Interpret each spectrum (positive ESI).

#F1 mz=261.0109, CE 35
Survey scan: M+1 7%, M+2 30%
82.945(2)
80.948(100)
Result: Reads as inorganic or metal-containing ion. Retention 1.1 min.

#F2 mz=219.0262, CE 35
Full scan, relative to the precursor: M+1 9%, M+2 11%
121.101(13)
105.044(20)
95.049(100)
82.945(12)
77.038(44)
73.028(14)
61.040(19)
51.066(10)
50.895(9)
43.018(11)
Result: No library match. Tentative formulas, best first: C7H11N2O2S2+ (71% of fragment height). Low-mass fragments fit 95.049 C6H7O+, 77.038 C6H5+, 73.028 C3H5O2+, 43.018 C2H3O+. Retention 1.1 min.

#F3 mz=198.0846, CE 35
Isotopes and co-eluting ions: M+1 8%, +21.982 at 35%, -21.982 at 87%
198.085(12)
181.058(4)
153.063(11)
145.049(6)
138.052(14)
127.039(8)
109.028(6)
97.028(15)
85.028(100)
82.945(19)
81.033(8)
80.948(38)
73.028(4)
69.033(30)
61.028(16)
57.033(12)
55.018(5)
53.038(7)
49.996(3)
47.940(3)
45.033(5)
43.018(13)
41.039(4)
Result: Likely Citrulline, NC(=O)NCCCC(N)C(=O)O (C6H13N3O3, [M+Na]+). Likely class: Carboxylic acids and derivatives. This ion alone may not settle the call. Retention 1.1 min.
Peak assignments: 198.085: precursor | 153.063: C5H10N2NaO2+ | 138.052: C5H9NNaO2+ | 97.028: C5H5O2+ | 85.028: C4H5O2+ | 81.033: C5H5O+ | 69.033: C4H5O+ | 61.028: C2H5O2+ | 57.033: C3H5O+ | 55.018: C3H3O+ | 53.038: C4H5+ | 45.033: C2H5O+ | 43.018: C2H3O+ | 41.039: C3H5+

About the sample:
Organism: Homo sapiens
MS platform: Thermo Orbitrap Fusion Lumos Tribrid
Clinical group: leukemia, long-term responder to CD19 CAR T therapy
Time: day 28 after CAR T infusion
Method: reversed-phase positive
Material: bone marrow serum
Treatment: CD19 CAR T cell therapy
Sample: outcome: Long-term responders
Project: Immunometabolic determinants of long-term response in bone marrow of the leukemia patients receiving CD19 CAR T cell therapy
